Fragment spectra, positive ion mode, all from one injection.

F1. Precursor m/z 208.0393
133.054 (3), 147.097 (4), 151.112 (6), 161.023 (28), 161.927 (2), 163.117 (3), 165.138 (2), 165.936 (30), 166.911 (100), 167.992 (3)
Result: Likely inorganic or metal-containing ion. A better scan would help confirm this. tR 16.4 min.

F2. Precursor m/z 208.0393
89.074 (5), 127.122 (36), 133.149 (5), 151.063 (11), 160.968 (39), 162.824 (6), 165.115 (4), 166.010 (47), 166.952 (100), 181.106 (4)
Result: Likely inorganic or metal-containing ion. A better scan would help confirm this. tR 16.4 min.

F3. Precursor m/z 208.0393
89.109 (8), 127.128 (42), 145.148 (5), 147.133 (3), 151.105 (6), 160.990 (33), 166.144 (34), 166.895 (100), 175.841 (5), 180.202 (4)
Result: Likely inorganic or metal-containing ion. A better scan would help confirm this. tR 16.4 min.

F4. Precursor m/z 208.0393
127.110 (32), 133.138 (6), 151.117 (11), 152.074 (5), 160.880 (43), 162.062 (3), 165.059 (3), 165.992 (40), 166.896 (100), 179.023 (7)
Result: Likely inorganic or metal-containing ion. A better scan would help confirm this. tR 16.5 min.

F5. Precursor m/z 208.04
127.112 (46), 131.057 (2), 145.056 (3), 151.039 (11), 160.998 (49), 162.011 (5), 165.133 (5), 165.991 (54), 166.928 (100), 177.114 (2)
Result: Likely inorganic or metal-containing ion. A better scan would help confirm this. tR 16.5 min.

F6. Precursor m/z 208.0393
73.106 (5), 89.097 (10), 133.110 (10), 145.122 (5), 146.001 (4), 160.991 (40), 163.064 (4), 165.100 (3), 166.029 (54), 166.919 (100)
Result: Likely inorganic or metal-containing ion. A better scan would help confirm this. tR 16.5 min.

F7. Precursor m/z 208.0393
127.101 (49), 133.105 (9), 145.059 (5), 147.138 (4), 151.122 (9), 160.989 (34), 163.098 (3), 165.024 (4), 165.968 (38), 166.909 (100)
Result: Likely inorganic or metal-containing ion. A better scan would help confirm this. tR 16.5 min.

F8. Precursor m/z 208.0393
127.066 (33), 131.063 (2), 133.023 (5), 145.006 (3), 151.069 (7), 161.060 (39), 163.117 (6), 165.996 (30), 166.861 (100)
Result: Likely inorganic or metal-containing ion. A better scan would help confirm this. tR 16.5 min.

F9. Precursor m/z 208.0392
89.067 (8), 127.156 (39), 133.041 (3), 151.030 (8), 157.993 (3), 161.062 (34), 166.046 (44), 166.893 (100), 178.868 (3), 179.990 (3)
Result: Likely inorganic or metal-containing ion. A better scan would help confirm this. tR 16.6 min.

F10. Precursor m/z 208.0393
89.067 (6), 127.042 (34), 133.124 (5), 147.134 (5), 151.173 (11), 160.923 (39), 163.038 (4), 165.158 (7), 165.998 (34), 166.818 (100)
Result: Likely inorganic or metal-containing ion. A better scan would help confirm this. tR 16.6 min.

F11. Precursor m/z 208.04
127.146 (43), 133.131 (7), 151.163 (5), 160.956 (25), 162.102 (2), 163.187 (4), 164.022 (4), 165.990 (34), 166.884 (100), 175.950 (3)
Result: Likely inorganic or metal-containing ion. A better scan would help confirm this. tR 16.6 min.

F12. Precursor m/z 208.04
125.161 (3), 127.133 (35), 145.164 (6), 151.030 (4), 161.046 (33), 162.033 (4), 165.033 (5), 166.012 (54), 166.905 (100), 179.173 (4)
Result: Likely inorganic or metal-containing ion. A better scan would help confirm this. tR 16.6 min.

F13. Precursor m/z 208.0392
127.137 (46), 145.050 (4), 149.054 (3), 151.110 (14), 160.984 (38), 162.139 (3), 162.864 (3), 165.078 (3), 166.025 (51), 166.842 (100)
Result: Likely inorganic or metal-containing ion. A better scan would help confirm this. tR 16.6 min.

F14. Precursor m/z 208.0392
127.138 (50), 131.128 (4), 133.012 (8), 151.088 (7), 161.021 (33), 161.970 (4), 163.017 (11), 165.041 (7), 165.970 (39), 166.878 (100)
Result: Likely inorganic or metal-containing ion. A better scan would help confirm this. tR 16.7 min.

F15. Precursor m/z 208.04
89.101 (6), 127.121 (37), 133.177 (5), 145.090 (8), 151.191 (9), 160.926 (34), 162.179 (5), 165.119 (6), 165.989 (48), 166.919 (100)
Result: Likely inorganic or metal-containing ion. A better scan would help confirm this. tR 16.7 min.

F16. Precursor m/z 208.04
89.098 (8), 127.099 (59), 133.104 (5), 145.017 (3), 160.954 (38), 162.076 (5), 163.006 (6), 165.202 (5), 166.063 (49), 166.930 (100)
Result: Likely inorganic or metal-containing ion. A better scan would help confirm this. tR 16.7 min.

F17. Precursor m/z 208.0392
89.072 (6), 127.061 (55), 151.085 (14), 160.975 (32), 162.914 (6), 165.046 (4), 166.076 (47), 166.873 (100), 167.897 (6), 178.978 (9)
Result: Likely inorganic or metal-containing ion. A better scan would help confirm this. tR 16.7 min.

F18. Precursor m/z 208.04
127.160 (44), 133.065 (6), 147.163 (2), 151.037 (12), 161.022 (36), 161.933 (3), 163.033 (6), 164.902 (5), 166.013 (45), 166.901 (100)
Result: Likely inorganic or metal-containing ion. A better scan would help confirm this. tR 16.7 min.

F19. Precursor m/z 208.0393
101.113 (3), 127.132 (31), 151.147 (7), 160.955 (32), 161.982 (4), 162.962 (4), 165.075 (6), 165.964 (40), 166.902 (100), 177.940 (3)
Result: Likely inorganic or metal-containing ion. A better scan would help confirm this. tR 16.8 min.

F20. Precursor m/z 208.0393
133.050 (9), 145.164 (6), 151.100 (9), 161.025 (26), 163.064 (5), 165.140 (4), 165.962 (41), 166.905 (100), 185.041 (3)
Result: Likely inorganic or metal-containing ion. A better scan would help confirm this. tR 16.8 min.

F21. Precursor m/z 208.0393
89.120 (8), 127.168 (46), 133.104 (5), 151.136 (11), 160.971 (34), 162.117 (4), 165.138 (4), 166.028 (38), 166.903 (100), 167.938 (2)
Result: Likely inorganic or metal-containing ion. A better scan would help confirm this. tR 16.8 min.

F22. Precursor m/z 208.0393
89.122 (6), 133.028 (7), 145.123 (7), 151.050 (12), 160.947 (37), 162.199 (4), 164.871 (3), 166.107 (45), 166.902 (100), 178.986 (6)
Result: Likely inorganic or metal-containing ion. A better scan would help confirm this. tR 16.8 min.

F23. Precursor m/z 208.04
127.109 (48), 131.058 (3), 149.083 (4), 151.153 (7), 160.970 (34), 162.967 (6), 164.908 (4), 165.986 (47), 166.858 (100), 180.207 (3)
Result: Likely inorganic or metal-containing ion. A better scan would help confirm this. tR 16.8 min.

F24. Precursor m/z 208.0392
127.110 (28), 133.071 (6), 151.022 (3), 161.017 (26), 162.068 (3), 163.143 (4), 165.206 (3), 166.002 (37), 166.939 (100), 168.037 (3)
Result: Likely inorganic or metal-containing ion. A better scan would help confirm this. tR 16.9 min.

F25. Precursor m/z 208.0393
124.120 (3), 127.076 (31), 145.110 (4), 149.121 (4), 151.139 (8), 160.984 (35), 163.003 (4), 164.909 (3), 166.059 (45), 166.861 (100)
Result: Likely inorganic or metal-containing ion. A better scan would help confirm this. tR 16.9 min.

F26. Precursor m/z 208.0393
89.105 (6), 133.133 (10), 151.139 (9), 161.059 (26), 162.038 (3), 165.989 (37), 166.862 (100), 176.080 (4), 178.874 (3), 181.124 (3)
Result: Likely inorganic or metal-containing ion. A better scan would help confirm this. tR 16.9 min.

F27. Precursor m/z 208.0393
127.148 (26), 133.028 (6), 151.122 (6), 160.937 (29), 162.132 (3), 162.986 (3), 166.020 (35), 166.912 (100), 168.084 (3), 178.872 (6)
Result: Likely inorganic or metal-containing ion. A better scan would help confirm this. tR 16.9 min.

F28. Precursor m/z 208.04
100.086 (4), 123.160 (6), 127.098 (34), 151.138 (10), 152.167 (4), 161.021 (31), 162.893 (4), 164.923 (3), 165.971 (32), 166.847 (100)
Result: Likely inorganic or metal-containing ion. A better scan would help confirm this. tR 16.9 min.

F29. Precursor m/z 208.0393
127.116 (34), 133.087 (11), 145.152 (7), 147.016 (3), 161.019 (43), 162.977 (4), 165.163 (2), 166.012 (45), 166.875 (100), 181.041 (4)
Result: Likely inorganic or metal-containing ion. A better scan would help confirm this. tR 16.9 min.

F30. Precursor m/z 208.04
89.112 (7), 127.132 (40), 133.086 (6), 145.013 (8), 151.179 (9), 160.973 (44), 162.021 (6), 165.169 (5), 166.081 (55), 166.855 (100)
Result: Likely inorganic or metal-containing ion. A better scan would help confirm this. tR 17.0 min.

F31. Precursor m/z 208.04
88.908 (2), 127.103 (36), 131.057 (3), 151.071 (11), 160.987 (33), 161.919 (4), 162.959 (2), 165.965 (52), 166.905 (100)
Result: Likely inorganic or metal-containing ion. tR 17.0 min.

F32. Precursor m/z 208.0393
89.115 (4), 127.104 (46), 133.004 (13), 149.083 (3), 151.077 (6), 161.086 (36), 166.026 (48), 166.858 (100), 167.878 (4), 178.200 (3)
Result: Likely inorganic or metal-containing ion. A better scan would help confirm this. tR 17.0 min.

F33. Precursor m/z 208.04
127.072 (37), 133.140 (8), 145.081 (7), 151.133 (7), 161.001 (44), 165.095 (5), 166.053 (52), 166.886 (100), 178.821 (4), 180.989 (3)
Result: Likely inorganic or metal-containing ion. A better scan would help confirm this. tR 17.0 min.

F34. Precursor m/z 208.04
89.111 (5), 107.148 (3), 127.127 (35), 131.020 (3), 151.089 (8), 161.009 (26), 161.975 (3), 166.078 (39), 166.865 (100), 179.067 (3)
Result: Likely inorganic or metal-containing ion. A better scan would help confirm this. tR 17.0 min.

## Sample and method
Source: Thalassiosira pseudonana
Instrument: Thermo Scientific LTQ FT Ultra
Method: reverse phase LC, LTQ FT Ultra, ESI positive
Extract: 90:10 water:acetonitrile
Project: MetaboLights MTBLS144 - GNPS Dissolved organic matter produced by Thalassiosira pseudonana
Tags: Thalassiosira pseudonana
